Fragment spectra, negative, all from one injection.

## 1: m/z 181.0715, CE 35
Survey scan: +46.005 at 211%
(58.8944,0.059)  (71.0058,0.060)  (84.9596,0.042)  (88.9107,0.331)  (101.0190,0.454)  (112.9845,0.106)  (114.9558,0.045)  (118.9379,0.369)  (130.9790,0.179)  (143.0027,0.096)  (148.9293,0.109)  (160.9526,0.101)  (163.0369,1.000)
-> Tentative composition C6H13O6-. This scan alone may not settle the call. Some main peaks are unassigned, so the spectrum may be mixed. Retention 17.1 min.

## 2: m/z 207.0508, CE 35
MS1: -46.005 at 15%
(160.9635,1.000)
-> Tentative composition C7H11O7-. Another ion of the same compound would help confirm this. Some main peaks are unassigned, so the spectrum may be mixed. Retention 16.6 min.

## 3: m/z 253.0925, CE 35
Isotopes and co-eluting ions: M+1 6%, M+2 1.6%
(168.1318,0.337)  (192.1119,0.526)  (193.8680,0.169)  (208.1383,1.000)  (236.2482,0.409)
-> Tentative composition C9H17O8-. This scan alone may not settle the call. Some main peaks are unassigned, so the spectrum may be mixed. Retention 16.9 min.

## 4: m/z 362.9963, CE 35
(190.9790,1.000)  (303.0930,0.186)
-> Reads as inorganic or metal-containing ion. Estimated probability 0.65. Retention 16.6 min.

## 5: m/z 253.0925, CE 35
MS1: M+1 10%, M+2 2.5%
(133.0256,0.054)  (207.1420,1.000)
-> The ion is C9H17O8-. This scan alone may not settle the call. Some main peaks are unassigned, so the spectrum may be mixed. Retention 16.5 min.

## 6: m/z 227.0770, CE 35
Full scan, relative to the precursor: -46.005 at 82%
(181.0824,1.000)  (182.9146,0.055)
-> Tentative composition C7H15O8-. This scan alone may not settle the call. Some main peaks are unassigned, so the spectrum may be mixed. Retention 16.6 min.

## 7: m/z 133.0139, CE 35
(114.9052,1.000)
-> Tentative composition C4H5O5-. Some main peaks are unassigned, so the spectrum may be mixed. Retention 16.6 min.

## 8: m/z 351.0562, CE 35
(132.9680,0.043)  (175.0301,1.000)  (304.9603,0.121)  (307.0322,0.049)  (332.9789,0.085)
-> Tentative composition C12H15O12-. Another ion of the same compound would help confirm this. Some main peaks are unassigned, so the spectrum may be mixed. Retention 17.2 min.

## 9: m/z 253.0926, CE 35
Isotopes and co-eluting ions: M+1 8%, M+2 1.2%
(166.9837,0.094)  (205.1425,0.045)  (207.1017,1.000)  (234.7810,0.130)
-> Tentative composition C9H17O8-. Some main peaks are unassigned, so the spectrum may be mixed. Retention 16.5 min.

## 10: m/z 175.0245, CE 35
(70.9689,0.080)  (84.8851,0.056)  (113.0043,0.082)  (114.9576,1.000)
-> The ion is C6H7O6-. This scan alone may not settle the call. Some main peaks are unassigned, so the spectrum may be mixed. Retention 17.3 min.

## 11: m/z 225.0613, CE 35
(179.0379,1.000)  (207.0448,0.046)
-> The ion is C7H13O8-. This scan alone may not settle the call. Some main peaks are unassigned, so the spectrum may be mixed. The spectrum may be mixed. Retention 16.8 min.

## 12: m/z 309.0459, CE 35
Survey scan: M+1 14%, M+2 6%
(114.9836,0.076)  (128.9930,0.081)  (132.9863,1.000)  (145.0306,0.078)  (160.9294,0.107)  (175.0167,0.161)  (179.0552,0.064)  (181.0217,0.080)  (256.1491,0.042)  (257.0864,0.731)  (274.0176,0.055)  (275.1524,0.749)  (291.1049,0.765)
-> Reads as inorganic or metal-containing ion. This scan alone may not settle the call. Estimated probability 0.78. Retention 16.8 min.

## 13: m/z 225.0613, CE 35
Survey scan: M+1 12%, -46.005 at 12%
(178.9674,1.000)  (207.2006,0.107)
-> The ion is C7H13O8-. This scan alone may not settle the call. Some main peaks are unassigned, so the spectrum may be mixed. Retention 16.8 min.

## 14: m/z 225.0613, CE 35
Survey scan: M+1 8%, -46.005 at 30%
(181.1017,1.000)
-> Tentative composition C7H13O8-. Some main peaks are unassigned, so the spectrum may be mixed. Retention 17.4 min.

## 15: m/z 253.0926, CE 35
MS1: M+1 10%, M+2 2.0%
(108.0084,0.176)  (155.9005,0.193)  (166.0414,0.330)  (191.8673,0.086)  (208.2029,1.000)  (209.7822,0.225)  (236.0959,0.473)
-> Tentative composition C9H17O8-. This scan alone may not settle the call. Some main peaks are unassigned, so the spectrum may be mixed. Retention 16.9 min.

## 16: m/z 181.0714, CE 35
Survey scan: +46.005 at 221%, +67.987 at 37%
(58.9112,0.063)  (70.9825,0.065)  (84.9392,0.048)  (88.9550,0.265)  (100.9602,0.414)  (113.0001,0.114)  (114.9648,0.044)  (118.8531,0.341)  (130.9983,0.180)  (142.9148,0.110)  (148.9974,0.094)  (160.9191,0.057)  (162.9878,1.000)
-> The ion is C6H13O6-. This scan alone may not settle the call. Some main peaks are unassigned, so the spectrum may be mixed. Retention 17.2 min.

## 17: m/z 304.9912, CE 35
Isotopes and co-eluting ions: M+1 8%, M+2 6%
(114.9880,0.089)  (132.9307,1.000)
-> Reads as inorganic or metal-containing ion. This scan alone may not settle the call. Estimated probability 0.78. Retention 17.4 min.

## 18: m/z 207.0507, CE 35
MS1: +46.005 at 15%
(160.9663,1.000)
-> Tentative composition C7H11O7-. Some main peaks are unassigned, so the spectrum may be mixed. Retention 16.6 min.

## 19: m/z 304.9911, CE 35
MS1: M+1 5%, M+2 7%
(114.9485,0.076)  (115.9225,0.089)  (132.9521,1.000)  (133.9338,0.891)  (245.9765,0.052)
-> Reads as inorganic or metal-containing ion. Estimated probability 0.65. Retention 16.4 min.

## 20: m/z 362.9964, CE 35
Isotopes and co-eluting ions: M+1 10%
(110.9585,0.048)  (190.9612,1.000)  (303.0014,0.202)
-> Reads as inorganic or metal-containing ion. Estimated probability 0.80. Retention 16.7 min.

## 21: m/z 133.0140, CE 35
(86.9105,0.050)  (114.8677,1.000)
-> Tentative composition C4H5O5-. Some main peaks are unassigned, so the spectrum may be mixed. Retention 16.6 min.

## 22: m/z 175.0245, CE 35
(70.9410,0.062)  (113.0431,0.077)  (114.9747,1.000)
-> The ion is C6H7O6-. This scan alone may not settle the call. Some main peaks are unassigned, so the spectrum may be mixed. Retention 17.2 min.

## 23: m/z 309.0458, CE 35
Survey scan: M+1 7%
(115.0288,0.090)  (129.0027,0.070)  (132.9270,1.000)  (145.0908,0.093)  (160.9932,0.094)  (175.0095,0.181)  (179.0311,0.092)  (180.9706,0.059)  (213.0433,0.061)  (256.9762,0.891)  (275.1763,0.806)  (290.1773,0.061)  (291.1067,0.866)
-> Reads as inorganic or metal-containing ion. This scan alone may not settle the call. Estimated probability 0.78. Retention 16.8 min.

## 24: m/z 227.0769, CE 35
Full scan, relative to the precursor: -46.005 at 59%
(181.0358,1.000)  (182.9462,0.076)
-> Tentative composition C7H15O8-. This scan alone may not settle the call. Estimated probability 0.84. Retention 16.7 min.
Fragment ions: 181.0358 C5H9O7-

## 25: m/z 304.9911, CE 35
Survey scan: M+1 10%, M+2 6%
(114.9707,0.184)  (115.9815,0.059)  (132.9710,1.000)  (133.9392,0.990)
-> Reads as inorganic or metal-containing ion. Estimated probability 0.65. Retention 16.5 min.

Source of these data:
Listed for the study as a whole: Petroselinum crispum, blank sample
Acquired on: LTQ-FT (Thermo Fisher Scientific)
Sample: cultivar: Paramount; treatment: cultivation shelf grown, 15N labeled; tissue: shoot; organism: Petroselinum crispum
Title: LC-MS analysis of parsley
Repository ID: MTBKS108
